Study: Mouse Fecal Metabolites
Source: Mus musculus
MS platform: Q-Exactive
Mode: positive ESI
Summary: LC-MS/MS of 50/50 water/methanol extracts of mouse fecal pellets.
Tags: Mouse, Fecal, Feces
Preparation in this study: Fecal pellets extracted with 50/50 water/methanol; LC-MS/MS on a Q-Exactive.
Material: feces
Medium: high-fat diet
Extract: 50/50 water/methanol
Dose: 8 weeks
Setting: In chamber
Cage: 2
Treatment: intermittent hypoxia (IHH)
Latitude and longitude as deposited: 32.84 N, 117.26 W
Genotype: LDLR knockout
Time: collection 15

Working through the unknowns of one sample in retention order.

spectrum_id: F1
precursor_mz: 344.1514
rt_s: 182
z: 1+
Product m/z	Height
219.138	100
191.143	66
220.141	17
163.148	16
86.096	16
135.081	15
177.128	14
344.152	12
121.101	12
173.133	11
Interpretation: Likely formula C16H25NO5S ([M+H]+, ion C16H26NO5S+). Estimated probability 0.87.
Peak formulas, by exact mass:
- m/z 86.096 C5H12N+
- m/z 121.101 C9H13+
- m/z 135.081 C9H11O+
- m/z 163.148 C12H19+
- m/z 173.133 C13H17+
- m/z 177.128 C12H17O+
- m/z 191.143 C13H19O+
- m/z 219.138 C14H19O2+
- m/z 344.152 precursor

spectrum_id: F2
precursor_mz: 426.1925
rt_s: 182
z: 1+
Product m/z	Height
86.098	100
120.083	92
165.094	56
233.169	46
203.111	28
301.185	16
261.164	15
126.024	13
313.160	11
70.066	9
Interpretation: Ion formula probably C21H32NO6S+. Estimated probability 0.72.
Peak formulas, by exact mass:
- m/z 70.066 C4H8N+
- m/z 86.098 C5H12N+
- m/z 165.094 C7H17O2S+
- m/z 203.111 C10H19O2S+
- m/z 261.164 C20H21+
- m/z 301.185 C16H29O3S+
- m/z 313.160 C20H25OS+

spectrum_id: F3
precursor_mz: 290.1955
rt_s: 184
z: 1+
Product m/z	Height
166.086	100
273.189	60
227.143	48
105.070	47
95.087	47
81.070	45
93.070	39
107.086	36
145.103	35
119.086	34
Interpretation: Ion formula probably C14H28NO5+. This scan alone may not settle the call. Estimated probability 0.86.
Peak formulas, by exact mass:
- m/z 81.070 C6H9+
- m/z 93.070 C7H9+
- m/z 95.087 C7H11+
- m/z 105.070 C8H9+
- m/z 107.086 C8H11+
- m/z 119.086 C9H11+

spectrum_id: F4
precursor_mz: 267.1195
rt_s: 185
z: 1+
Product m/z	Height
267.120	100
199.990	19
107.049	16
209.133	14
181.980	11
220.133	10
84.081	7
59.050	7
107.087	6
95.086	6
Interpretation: Small ions: 107.087 C8H11+, 95.086 C7H11+, 59.050 C3H7O+.

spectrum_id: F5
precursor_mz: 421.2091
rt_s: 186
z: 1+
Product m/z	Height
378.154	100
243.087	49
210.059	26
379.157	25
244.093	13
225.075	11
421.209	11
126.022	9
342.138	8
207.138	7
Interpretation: Unknown.

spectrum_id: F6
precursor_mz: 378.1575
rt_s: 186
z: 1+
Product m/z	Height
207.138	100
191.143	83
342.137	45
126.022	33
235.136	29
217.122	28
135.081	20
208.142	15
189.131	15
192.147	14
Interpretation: Ion formula probably C16H28NO7S+. Estimated probability 0.52.
Peak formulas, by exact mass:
- m/z 126.022 C2H8NO3S+
- m/z 135.081 C9H11O+
- m/z 189.131 C10H21OS+
- m/z 191.143 C13H19O+
- m/z 207.138 C13H19O2+
- m/z 217.122 C14H17O2+
- m/z 235.136 C11H23O3S+
- m/z 342.137 C16H24NO5S+ loss of 2 H2O

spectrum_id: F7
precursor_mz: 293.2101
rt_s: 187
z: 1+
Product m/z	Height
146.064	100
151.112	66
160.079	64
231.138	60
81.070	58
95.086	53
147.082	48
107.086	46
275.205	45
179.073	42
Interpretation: Likely formula C18H28O3 ([M+H]+, ion C18H29O3+). Estimated probability 0.78.
Peak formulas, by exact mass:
- m/z 81.070 C6H9+
- m/z 95.086 C7H11+
- m/z 107.086 C8H11+
- m/z 151.112 C10H15O+
- m/z 231.138 C15H19O2+ loss of C3H10O

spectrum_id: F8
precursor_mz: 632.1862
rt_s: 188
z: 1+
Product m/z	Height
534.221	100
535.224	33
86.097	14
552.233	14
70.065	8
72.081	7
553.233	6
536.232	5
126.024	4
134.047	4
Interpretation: Neutral losses: SO3 to 552.233. Small ions: 86.097 C5H12N+, 72.081 C4H10N+, 70.065 C4H8N+.

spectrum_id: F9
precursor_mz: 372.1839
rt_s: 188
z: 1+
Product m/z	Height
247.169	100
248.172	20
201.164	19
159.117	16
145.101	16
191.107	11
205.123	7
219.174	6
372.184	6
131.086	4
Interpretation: Ion formula probably C18H30NO5S+. Estimated probability 0.54.
Peak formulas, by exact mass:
- m/z 145.101 C11H13+
- m/z 159.117 C12H15+
- m/z 191.107 C12H15O2+
- m/z 201.164 C15H21+
- m/z 205.123 C13H17O2+
- m/z 219.174 C15H23O+
- m/z 247.169 C16H23O2+
- m/z 372.184 precursor

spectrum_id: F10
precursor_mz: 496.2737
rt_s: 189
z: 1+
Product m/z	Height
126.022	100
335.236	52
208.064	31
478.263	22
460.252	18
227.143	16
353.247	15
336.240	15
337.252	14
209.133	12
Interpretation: Likely formula C26H43NO7S ([M+H-H2O]+, ion C26H42NO6S+). Likely class: Steroids and steroid derivatives. Estimated probability 0.79.
Peak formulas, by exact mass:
- m/z 126.022 C2H8NO3S+
- m/z 208.064 C7H14NO4S+
- m/z 209.133 C16H17+
- m/z 227.143 C16H19O+
- m/z 335.236 C24H31O+
- m/z 337.252 C24H33O+
- m/z 353.247 C24H33O2+
- m/z 460.252 C26H38NO4S+ loss of 2 H2O
- m/z 478.263 C26H40NO5S+ loss of H2O
Possible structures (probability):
- CC(CCC(=O)NCCS(=O)(=O)O)C1CCC2C3=CCC4CC(O)CCC4(C)C3=CC(O)C21C as [M+H]+ (in silico), p=10%
- CC(CCC(=O)NCCS(=O)(=O)O)C1CCC2C3C(O)CC4CC(=O)CCC4(C)C3CC(O)C12C as [M+H-H2O]+, p=9%
- none of these, p=81%

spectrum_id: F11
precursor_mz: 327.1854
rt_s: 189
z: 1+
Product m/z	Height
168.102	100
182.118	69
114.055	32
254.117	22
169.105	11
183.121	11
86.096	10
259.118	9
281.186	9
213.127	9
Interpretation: Small ions: 114.055 C5H8NO2+, 86.096 C5H12N+.

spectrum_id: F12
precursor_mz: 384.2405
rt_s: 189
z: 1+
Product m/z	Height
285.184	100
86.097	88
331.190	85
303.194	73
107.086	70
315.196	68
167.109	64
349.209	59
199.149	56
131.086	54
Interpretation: Small ions: 131.086 C10H11+, 107.086 C8H11+, 86.097 C5H12N+.

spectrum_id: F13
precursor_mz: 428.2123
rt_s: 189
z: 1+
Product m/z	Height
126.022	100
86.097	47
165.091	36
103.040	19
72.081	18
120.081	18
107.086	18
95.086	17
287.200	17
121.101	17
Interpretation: Small ions: 121.101 C9H13+, 120.081 C8H10N+, 107.086 C8H11+, 95.086 C7H11+, 86.097 C5H12N+, 72.081 C4H10N+. Ranked ion formulas (unconfirmed): C21H34NO6S+, score 0.11.

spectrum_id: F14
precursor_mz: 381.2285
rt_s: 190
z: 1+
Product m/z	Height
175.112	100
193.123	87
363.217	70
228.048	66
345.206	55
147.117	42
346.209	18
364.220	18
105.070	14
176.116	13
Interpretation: Likely formula C21H32O6 ([M+H]+, ion C21H33O6+). Estimated probability 0.75.
Peak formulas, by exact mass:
- m/z 105.070 C8H9+
- m/z 147.117 C11H15+
- m/z 175.112 C12H15O+
- m/z 193.123 C12H17O2+
- m/z 345.206 C21H29O4+ loss of 2 H2O
- m/z 363.217 C21H31O5+ loss of H2O

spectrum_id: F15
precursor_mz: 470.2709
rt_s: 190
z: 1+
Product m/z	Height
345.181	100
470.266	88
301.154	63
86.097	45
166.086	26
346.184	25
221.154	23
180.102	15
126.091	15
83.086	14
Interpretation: Small ions: 86.097 C5H12N+, 83.086 C6H11+.
